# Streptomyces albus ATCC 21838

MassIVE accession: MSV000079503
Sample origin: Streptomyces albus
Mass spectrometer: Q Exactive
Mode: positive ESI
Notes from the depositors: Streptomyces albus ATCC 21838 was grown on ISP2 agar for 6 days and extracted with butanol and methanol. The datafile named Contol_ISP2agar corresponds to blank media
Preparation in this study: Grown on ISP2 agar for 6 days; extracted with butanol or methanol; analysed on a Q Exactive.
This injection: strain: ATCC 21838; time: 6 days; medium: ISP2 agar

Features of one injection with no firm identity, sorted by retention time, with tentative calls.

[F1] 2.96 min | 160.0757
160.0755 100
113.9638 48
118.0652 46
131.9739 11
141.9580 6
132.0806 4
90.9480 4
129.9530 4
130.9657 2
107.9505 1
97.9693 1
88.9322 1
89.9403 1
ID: Neutral losses: C2H2O to 118.0652. Ion formula probably C10H10NO+. This spectrum alone may not be enough to confirm it.

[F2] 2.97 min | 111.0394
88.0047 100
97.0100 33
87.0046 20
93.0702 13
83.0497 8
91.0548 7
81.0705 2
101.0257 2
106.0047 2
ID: No annotation.

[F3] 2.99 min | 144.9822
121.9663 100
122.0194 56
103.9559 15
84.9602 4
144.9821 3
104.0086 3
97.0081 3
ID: Reads as inorganic or metal-containing ion. Estimated probability 0.80.

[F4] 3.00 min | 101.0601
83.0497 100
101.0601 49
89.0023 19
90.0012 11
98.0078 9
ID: Neutral losses: H2O to 83.0497. Likely formula C5H8O2 ([M+H]+, ion C5H9O2+). Estimated probability 0.87.
Structure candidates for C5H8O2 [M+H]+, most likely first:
14% Glutaraldehyde, O=CCCCC=O
3% 3,3-Dimethylacrylic acid, CC(C)=CC(=O)O
83% not listed

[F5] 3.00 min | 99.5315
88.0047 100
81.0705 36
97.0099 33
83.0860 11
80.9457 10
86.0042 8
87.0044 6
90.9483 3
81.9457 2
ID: No confident match or formula.

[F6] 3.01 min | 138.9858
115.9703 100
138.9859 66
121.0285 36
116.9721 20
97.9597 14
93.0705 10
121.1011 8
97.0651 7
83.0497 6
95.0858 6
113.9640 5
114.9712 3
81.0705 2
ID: Not annotated.

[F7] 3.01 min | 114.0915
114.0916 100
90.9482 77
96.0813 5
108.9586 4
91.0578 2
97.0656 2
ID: The ion is C6H12NO+.

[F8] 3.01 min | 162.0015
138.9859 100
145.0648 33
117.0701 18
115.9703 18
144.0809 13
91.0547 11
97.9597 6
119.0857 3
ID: Reads as inorganic or metal-containing ion. Estimated probability 0.80.

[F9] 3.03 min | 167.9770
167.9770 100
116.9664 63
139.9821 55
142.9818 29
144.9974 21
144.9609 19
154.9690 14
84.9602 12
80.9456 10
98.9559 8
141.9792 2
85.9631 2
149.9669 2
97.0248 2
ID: Reads as inorganic or metal-containing ion. Estimated probability 0.80.

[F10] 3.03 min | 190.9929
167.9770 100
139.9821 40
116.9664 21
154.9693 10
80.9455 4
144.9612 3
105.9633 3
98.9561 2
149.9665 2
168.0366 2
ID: Reads as inorganic or metal-containing ion. Estimated probability 0.80.

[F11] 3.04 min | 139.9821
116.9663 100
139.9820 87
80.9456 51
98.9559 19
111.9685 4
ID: Reads as inorganic or metal-containing ion. Estimated probability 0.80.

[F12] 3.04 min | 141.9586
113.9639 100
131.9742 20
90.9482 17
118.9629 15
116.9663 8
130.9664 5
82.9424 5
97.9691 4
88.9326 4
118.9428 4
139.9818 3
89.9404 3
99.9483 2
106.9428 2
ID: Reads as inorganic or metal-containing ion. Estimated probability 0.80.

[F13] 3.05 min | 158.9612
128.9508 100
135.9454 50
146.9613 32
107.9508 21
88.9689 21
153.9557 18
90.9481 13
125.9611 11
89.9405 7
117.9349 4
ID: Reads as inorganic or metal-containing ion. Estimated probability 0.80.

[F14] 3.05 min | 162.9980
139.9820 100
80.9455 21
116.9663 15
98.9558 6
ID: Reads as inorganic or metal-containing ion. Estimated probability 0.80.

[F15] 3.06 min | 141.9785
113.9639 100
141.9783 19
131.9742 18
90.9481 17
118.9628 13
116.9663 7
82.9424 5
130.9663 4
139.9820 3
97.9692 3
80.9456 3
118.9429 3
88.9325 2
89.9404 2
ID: Reads as inorganic or metal-containing ion. Estimated probability 0.80.

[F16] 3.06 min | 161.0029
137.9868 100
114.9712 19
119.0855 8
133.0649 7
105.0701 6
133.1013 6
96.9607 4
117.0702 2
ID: Reads as inorganic or metal-containing ion. Estimated probability 0.80.

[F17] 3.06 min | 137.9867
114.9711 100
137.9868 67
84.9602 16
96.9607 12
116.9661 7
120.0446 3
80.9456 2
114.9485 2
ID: Reads as inorganic or metal-containing ion. Estimated probability 0.80.

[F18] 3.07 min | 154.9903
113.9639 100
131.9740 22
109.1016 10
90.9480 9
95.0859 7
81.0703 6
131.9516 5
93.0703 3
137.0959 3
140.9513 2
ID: Reads as iron adduct ion (FeC4H7N2O+). Estimated probability 0.92.

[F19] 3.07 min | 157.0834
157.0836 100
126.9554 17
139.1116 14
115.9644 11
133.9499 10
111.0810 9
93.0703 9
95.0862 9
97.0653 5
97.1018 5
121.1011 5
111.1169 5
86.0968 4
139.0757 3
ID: Unknown.

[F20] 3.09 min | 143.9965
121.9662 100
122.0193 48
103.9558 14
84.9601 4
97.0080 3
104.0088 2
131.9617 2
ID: Reads as inorganic or metal-containing ion. A better scan would help confirm this. Estimated probability 0.71.

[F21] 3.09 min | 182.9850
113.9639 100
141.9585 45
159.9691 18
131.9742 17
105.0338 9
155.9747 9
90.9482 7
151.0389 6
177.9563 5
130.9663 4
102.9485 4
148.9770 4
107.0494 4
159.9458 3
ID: Reads as inorganic or metal-containing ion. Estimated probability 0.80.

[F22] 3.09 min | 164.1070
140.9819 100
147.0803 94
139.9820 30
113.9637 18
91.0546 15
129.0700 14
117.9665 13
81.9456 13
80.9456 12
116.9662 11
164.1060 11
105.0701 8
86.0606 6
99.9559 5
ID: Neutral losses: NH3 to 147.0803, H2O + NH3 to 129.0700. Ion formula probably C10H14NO+. Much of the strong signal is not assigned to this ion.

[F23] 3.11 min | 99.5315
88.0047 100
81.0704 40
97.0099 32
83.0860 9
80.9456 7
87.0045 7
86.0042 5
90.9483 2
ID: No annotation.

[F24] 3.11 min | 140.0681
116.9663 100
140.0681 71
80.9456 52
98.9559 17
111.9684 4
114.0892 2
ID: Reads as inorganic or metal-containing ion. Estimated probability 0.80.

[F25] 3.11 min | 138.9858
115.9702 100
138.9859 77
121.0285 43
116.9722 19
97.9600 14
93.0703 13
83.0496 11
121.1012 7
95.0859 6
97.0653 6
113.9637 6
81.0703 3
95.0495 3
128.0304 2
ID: Not annotated.

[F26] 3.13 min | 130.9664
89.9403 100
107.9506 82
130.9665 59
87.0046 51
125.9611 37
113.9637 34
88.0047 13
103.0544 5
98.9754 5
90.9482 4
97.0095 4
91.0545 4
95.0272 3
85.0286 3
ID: Reads as inorganic or metal-containing ion. Estimated probability 0.80.

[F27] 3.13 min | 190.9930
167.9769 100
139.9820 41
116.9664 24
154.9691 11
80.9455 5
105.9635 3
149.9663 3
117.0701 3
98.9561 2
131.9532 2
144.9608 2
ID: Reads as inorganic or metal-containing ion. Estimated probability 0.80.

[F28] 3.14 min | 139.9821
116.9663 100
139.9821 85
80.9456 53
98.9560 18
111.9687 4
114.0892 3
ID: Reads as inorganic or metal-containing ion. Estimated probability 0.80.

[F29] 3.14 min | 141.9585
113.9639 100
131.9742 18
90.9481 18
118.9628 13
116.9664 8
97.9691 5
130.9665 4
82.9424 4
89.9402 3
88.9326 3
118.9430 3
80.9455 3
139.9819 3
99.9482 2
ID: Reads as inorganic or metal-containing ion. Estimated probability 0.80.
